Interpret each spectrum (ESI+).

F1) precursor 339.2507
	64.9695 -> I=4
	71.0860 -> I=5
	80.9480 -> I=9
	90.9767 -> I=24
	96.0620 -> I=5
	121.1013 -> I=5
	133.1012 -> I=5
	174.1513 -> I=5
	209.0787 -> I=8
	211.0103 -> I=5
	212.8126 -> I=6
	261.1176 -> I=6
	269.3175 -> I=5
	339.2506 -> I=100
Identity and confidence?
Composition C18H36NaO4+; not identified further. This scan alone may not settle the call. Observed at 300 s.

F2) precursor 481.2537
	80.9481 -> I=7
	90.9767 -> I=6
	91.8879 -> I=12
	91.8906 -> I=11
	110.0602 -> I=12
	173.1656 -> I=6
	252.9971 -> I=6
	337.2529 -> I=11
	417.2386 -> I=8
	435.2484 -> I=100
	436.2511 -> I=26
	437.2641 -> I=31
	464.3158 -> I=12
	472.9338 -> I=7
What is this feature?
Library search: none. Formula: undetermined. Neutral losses: CO2 to 437.2641, CH2O2 to 435.2484. Fragments with one fitting formula: 173.1656 C9H21N2O+, 110.0602 C6H8NO+. Observed at 301 s.

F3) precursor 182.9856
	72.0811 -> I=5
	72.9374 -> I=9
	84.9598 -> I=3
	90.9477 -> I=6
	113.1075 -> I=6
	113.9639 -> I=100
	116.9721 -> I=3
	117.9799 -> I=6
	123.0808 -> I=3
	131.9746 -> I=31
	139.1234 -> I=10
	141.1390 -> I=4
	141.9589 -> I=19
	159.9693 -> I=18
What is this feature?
Likely inorganic or metal-containing ion. Confidence 0.80. Observed at 302 s.

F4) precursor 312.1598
	69.0702 -> I=14 [C5H9+]
	84.0809 -> I=11 [C5H10N+]
	86.0966 -> I=10 [C5H12N+]
	90.9767 -> I=18
	107.9669 -> I=16
	112.0759 -> I=57 [C6H10NO+]
	131.0496 -> I=9 [C9H7O+ (loss of C10H15NO2)]
	141.0703 -> I=21 [C11H9+ (loss of C8H13NO3)]
	169.0649 -> I=48 [C12H9O+ (loss of C7H13NO2)]
	197.0603 -> I=13 [C13H9O2+ (loss of C6H13NO)]
	199.0760 -> I=14 [C13H11O2+ (loss of C6H11NO)]
	227.0703 -> I=100 [C14H11O3+ (loss of C5H11N)]
	228.0735 -> I=23
	312.1595 -> I=25 [C19H22NO3+ precursor]
Annotation?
Tentatively Piperettine, O=C(C=CC=CC=Cc1ccc2c(c1)OCO2)N1CCCCC1 (C19H21NO3, [M+H]+). Likely class: Benzodioxoles. Confidence 0.70. Observed at 302 s.
Chance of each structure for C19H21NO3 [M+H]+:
0.70 Piperettine, O=C(C=CC=CC=Cc1ccc2c(c1)OCO2)N1CCCCC1
0.30 not listed

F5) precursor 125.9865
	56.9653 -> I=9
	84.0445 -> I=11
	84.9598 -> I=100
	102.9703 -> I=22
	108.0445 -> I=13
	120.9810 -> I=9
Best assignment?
Likely calcium adduct ion: CaC3H4NO2+. Confidence 0.65. Observed at 294 s.

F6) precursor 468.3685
	95.0856 -> I=5 [C7H11+]
	107.0856 -> I=7 [C8H11+]
	145.1013 -> I=12 [C11H13+]
	147.1172 -> I=6 [C11H15+]
	159.1170 -> I=9 [C12H15+]
	199.1488 -> I=6 [C15H19+]
	213.1645 -> I=8 [C16H21+]
	227.1798 -> I=5 [C17H23+]
	241.1952 -> I=5 [C18H25+]
	255.2111 -> I=7 [C19H27+]
	397.3103 -> I=100 [C27H41O2+ (loss of H9NO3)]
	398.3139 -> I=31
	415.3207 -> I=36 [C27H43O3+ (loss of 2 H2O + NH3)]
	416.3243 -> I=13
Best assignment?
[M+NH4]+ of C27H46O5, probably trihydroxycholestanoic acid, CC(CCCC(C)C1CCC2C3C(O)CC4CC(O)CCC4(C)C3CC(O)C12C)C(=O)O. Likely class: Steroids and steroid derivatives. Confidence 0.77. Observed at 300 s.
Chance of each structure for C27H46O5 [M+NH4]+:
0.77 trihydroxycholestanoic acid, CC(CCCC(C)C1CCC2C3C(O)CC4CC(O)CCC4(C)C3CC(O)C12C)C(=O)O
0.03 CC(CCCC(C)C1CC(O)C2C3C(O)CC4CC(O)CCC4(C)C3CCC12C)C(=O)O
0.20 not listed

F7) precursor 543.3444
	145.1014 -> I=45 [C11H13+]
	147.1171 -> I=9 [C11H15+]
	149.1327 -> I=21 [C11H17+]
	199.1487 -> I=10 [C15H19+]
	201.1643 -> I=10 [C15H21+]
	215.1796 -> I=9 [C16H23+]
	309.2577 -> I=100 [C23H33+]
	310.2611 -> I=26
	337.2527 -> I=22 [C24H33O+]
	355.2632 -> I=44 [C24H35O2+ (loss of C7H12N2O4)]
	356.2667 -> I=11
	373.2739 -> I=19 [C24H37O3+ (loss of C7H10N2O3)]
	526.3176 -> I=31 [C31H44NO6+ (loss of NH3)]
	527.3209 -> I=12
Identity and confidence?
Tentative composition C31H47N2O6+. Confidence 0.56. Observed at 290 s.
Chance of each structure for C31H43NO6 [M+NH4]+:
0.06 Cc1ccc(OC(=O)CCC(C)C2CCC3C4CCC5CC(O)CCC5(C)C4CC(=O)C23C)c([N+](=O)[O-])c1 (in silico)
0.04 CC(CCC(=O)Nc1ccc(O)c(C(=O)O)c1)C1CCC2C3CCC4CC(O)CCC4(C)C3CC(=O)C12C (in silico)
0.90 not listed

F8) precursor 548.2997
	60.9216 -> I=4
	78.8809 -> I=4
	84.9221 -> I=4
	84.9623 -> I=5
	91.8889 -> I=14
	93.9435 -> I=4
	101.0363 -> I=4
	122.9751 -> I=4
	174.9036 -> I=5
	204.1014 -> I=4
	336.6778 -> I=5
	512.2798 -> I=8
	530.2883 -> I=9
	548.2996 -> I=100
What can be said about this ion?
Tentative composition C31H43NNaO6+. Another ion of the same compound would help confirm this. Observed at 291 s.

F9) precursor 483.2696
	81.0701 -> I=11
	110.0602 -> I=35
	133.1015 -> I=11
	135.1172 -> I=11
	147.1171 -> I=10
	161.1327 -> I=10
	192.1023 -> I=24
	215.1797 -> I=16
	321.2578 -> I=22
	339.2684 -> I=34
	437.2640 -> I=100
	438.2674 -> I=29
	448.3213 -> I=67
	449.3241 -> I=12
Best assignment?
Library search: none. Formula: undetermined. Neutral losses: CH2O2 to 437.2640. Fragments with one fitting formula: 161.1327 C12H17+, 147.1171 C11H15+, 135.1172 C10H15+, 133.1015 C10H13+, 110.0602 C6H8NO+, 81.0701 C6H9+. Observed at 295 s.

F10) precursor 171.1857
	72.0447 -> I=6
	72.0810 -> I=10 [C4H10N+ (loss of C6H13N)]
	83.0857 -> I=3
	86.0965 -> I=7 [C5H12N+ (loss of C5H11N)]
	88.9526 -> I=6
	89.0710 -> I=11
	100.1121 -> I=100 [C6H14N+ (loss of C4H9N)]
	101.1155 -> I=6
	113.1074 -> I=12 [C6H13N2+ (loss of C4H10)]
	128.1435 -> I=7 [C8H18N+ (loss of C2H5N)]
	142.1467 -> I=54
	143.1501 -> I=5
	148.9771 -> I=3
	171.1856 -> I=15 [C10H23N2+ precursor]
What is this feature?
Likely formula C10H22N2 ([M+H]+, ion C10H23N2+). Confidence 0.88. Observed at 293 s.
Chance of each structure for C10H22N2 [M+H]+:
0.17 N,N,N',N'-tetraethylethene-1,2-diamine, CCN(C=CN(CC)CC)CC
0.83 not listed

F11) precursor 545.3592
	107.0856 -> I=18 [C8H11+]
	121.1013 -> I=15 [C9H13+]
	135.1170 -> I=20 [C10H15+]
	147.1169 -> I=16 [C11H15+]
	161.1324 -> I=19 [C12H17+]
	201.1641 -> I=18 [C15H21+]
	211.1483 -> I=16 [C16H19+]
	215.1793 -> I=27 [C16H23+]
	236.0915 -> I=34 [C12H14NO4+]
	321.2573 -> I=26 [C24H33+]
	339.2680 -> I=49 [C24H35O+]
	492.3103 -> I=100 [C31H42NO4+ (loss of 2 H2O + NH3)]
	493.3139 -> I=35
	510.3215 -> I=15 [C31H44NO5+ (loss of H2O + NH3)]
Annotation?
[M+NH4]+ of C31H45NO6; a weak lead is CC(CCC(=O)Nc1ccc(O)c(C(=O)O)c1)C1CCC2C3C(O)CC4CC(O)CCC4(C)C3CCC12C or something close to it. Confidence 0.51. Observed at 304 s.
Chance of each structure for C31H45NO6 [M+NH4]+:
0.39 CC(CCC(=O)Nc1ccc(O)c(C(=O)O)c1)C1CCC2C3C(O)CC4CC(O)CCC4(C)C3CCC12C
0.61 not listed

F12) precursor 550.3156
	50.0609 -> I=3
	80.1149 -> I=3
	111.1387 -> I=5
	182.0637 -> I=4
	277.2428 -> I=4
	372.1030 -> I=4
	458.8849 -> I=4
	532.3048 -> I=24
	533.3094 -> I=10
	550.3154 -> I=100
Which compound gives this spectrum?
Tentative composition C31H45NNaO6+. This scan alone may not settle the call. Observed at 303 s.

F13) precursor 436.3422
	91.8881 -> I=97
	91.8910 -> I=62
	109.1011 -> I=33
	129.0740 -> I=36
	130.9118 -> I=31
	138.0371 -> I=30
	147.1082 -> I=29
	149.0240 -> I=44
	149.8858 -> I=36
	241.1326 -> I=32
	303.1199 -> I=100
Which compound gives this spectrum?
Tentative composition C26H46NO4+. Some main peaks are unassigned, so the spectrum may be mixed. Observed at 298 s.

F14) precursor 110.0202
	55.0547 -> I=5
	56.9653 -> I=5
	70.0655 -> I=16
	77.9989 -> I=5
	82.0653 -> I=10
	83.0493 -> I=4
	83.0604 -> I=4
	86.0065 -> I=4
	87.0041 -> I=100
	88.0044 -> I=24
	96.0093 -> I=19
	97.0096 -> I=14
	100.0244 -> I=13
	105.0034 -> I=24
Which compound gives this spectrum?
Likely magnesium adduct ion: MgC2H4N3O+. Confidence 0.91. Observed at 293 s.

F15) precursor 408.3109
	107.0856 -> I=5 [C8H11+]
	121.1014 -> I=5 [C9H13+]
	135.1171 -> I=4 [C10H15+]
	159.1169 -> I=5 [C12H15+]
	213.1641 -> I=9 [C16H21+ (loss of C8H21NO4)]
	319.2422 -> I=10 [C24H31+ (loss of H11NO4)]
	337.2527 -> I=47 [C24H33O+ (loss of H9NO3)]
	338.2561 -> I=13
	355.2633 -> I=100 [C24H35O2+ (loss of 2 H2O + NH3)]
	356.2666 -> I=29
	357.2794 -> I=12
	373.2738 -> I=39 [C24H37O3+ (loss of H2O + NH3)]
	374.2773 -> I=11
	408.3110 -> I=8 [C24H42NO4+ precursor]
What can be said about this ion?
[M+NH4]+ of C24H38O4; a weak lead is 7alpha-hydroxy-3-oxo-5beta-cholan-24-oate, CC(CCC(=O)O)C1CCC2C3C(O)CC4CC(=O)CCC4(C)C3CCC12C or something close to it. Confidence 0.69. Observed at 298 s.
Chance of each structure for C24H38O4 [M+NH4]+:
0.42 7alpha-hydroxy-3-oxo-5beta-cholan-24-oate, CC(CCC(=O)O)C1CCC2C3C(O)CC4CC(=O)CCC4(C)C3CCC12C
0.24 12alpha-hydroxy-3-oxo-5beta-cholan-24-oate, CC(CCC(=O)O)C1CCC2C3CCC4CC(=O)CCC4(C)C3CC(O)C12C
0.06 3beta-Hydroxy-11-oxo-5beta-cholan-24-oic Acid, CC(CCC(=O)O)C1CCC2C3CCC4CC(O)CCC4(C)C3C(=O)CC12C
0.05 CC(CCC(=O)O)C1CCC2C3CC(=O)C4CC(O)CCC4(C)C3CCC12C
0.23 not listed

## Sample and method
Organism or sample type: Homo sapiens
MS platform: Q Exactive
Preparation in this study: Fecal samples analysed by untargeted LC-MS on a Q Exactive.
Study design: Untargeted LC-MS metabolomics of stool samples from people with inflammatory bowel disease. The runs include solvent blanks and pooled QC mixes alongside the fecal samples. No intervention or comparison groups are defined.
Clinical group: inflammatory bowel disease
Material: feces
Data set: IBD Stool Samples Metabolomics
Keywords: metabolomics, LCMS, Untargeted Metabolomics, Stool
